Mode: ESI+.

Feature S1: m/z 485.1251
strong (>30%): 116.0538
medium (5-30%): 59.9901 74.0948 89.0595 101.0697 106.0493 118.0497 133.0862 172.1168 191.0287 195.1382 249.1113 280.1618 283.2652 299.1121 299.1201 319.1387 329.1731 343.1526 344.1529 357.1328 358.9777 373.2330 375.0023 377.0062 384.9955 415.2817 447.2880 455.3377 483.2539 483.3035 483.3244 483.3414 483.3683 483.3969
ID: Fragments with one fitting formula: 118.0497 C4H8NO3+, 106.0493 C3H8NO3+, 89.0595 C4H9O2+. Formula: undetermined. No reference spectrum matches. Observed at 52.7 min.

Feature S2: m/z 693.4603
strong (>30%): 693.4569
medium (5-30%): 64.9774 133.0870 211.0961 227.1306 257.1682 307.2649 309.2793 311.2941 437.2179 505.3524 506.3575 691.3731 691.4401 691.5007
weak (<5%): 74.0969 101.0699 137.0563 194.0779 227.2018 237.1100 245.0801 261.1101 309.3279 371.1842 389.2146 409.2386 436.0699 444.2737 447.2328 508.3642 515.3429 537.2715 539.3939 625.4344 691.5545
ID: Fragments with one fitting formula: 133.0870 C6H13O3+, 74.0969 C4H12N+. Possible markers: 133.0870 (polyethylene glycol unit). Formula: undetermined. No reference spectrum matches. Observed at 52.4 min.

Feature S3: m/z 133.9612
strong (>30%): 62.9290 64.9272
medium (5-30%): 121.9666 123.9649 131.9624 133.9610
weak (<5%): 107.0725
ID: Reads as inorganic or metal-containing ion. Observed at 52.4 min.

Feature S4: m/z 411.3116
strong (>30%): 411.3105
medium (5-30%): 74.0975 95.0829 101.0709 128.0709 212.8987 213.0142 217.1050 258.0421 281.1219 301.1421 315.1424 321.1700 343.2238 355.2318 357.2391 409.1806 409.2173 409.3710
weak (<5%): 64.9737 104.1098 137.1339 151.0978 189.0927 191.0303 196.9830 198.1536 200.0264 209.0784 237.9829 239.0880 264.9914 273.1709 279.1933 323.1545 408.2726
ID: Fragments with one fitting formula: 101.0709 C4H9N2O+, 74.0975 C4H12N+. Formula: undetermined. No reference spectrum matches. Observed at 52.0 min.

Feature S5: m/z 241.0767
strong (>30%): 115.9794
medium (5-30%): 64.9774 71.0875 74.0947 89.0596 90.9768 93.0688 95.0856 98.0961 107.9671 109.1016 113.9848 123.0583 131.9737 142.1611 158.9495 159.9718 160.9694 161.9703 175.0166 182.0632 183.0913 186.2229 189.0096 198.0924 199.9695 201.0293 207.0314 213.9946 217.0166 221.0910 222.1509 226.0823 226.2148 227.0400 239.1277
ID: Fragments with one fitting formula: 98.0961 C6H12N+. Formula: undetermined. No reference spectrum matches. Observed at 52.2 min.

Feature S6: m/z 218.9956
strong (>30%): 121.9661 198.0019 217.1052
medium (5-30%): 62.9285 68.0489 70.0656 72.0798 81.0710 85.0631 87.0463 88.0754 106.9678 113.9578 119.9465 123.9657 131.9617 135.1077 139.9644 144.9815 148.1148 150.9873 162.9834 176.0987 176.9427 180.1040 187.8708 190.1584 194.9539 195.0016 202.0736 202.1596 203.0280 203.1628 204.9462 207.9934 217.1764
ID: Formula: undetermined. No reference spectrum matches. Observed at 52.6 min.

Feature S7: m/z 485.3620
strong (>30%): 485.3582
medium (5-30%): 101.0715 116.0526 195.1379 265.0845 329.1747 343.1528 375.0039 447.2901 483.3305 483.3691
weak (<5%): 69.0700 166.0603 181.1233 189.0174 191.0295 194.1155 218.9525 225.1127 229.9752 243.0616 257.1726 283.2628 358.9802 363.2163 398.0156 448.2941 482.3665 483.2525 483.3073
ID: Fragments with one fitting formula: 101.0715 C4H9N2O+, 69.0700 C5H9+. Formula: undetermined. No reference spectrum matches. Observed at 52.3 min.

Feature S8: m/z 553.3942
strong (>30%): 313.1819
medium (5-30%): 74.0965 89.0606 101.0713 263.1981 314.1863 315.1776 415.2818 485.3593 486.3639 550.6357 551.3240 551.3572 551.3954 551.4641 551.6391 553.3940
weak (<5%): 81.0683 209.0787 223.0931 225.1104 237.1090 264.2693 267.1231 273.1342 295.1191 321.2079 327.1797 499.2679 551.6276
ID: Fragments with one fitting formula: 101.0713 C4H9N2O+, 89.0606 C4H9O2+, 74.0965 C4H12N+. Formula: undetermined. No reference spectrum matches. Observed at 52.3 min.

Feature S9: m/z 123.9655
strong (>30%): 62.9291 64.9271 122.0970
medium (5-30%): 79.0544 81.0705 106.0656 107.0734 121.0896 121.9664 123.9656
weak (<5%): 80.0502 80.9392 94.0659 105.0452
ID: Formula: undetermined. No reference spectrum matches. Observed at 52.2 min.

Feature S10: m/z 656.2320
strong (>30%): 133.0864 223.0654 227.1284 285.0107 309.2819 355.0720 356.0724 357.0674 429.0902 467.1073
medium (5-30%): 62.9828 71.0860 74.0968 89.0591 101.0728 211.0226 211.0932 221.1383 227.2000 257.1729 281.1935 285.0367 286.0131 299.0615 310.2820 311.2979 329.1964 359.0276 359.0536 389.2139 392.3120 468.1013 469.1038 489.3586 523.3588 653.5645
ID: Fragments with one fitting formula: 89.0591 C4H9O2+, 74.0968 C4H12N+, 71.0860 C5H11+. Possible markers: 89.0591 (polyethylene glycol unit). Formula: undetermined. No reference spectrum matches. Observed at 52.1 min.

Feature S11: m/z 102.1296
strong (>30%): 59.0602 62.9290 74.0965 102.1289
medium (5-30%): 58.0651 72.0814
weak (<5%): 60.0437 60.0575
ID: C6H16N+; most likely C6H15N as [M+H]+. No structure assigned. Some main peaks are unassigned, so the spectrum may be mixed. Observed at 52.5 min.

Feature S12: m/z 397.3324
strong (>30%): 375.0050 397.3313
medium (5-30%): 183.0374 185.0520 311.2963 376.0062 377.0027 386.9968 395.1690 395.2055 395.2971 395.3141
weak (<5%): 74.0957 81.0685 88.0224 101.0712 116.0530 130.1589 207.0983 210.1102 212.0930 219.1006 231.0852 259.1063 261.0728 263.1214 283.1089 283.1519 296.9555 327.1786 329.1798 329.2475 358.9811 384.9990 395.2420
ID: Fragments with one fitting formula: 101.0712 C4H9N2O+, 74.0957 C4H12N+. Formula: undetermined. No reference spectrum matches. Observed at 52.9 min.

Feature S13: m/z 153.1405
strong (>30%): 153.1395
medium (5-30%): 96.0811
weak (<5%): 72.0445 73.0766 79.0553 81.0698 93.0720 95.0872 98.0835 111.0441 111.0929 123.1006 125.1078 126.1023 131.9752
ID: Losses from the precursor: C3H6 to 111.0929. Fragments with one fitting formula: 125.1078 C7H13N2+, 111.0929 C6H11N2+, 96.0811 C6H10N+, 81.0698 C6H9+, 79.0553 C6H7+, 73.0766 C3H9N2+. Formula: undetermined. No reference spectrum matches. Observed at 52.5 min.

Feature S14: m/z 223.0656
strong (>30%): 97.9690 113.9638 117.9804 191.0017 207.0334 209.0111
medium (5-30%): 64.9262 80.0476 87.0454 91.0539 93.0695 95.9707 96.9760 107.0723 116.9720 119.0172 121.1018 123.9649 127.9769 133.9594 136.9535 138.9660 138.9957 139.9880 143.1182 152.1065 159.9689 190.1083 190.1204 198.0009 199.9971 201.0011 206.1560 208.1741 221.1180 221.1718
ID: Formula: undetermined. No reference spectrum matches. Observed at 52.2 min.

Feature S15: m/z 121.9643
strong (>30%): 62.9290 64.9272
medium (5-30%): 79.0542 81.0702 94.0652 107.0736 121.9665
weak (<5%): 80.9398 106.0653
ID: Reads as inorganic or metal-containing ion. Observed at 52.8 min.

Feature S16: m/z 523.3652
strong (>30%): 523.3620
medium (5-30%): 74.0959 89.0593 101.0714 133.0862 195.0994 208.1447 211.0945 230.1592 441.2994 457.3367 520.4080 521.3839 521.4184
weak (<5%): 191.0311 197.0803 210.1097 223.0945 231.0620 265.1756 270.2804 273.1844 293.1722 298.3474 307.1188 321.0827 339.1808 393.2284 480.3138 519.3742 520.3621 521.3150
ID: Fragments with one fitting formula: 101.0714 C4H9N2O+, 89.0593 C4H9O2+, 74.0959 C4H12N+. Possible markers: 89.0593 (polyethylene glycol unit). Formula: undetermined. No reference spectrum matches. Observed at 52.7 min.

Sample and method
MS platform: maXis
Sample: run type: blank
Data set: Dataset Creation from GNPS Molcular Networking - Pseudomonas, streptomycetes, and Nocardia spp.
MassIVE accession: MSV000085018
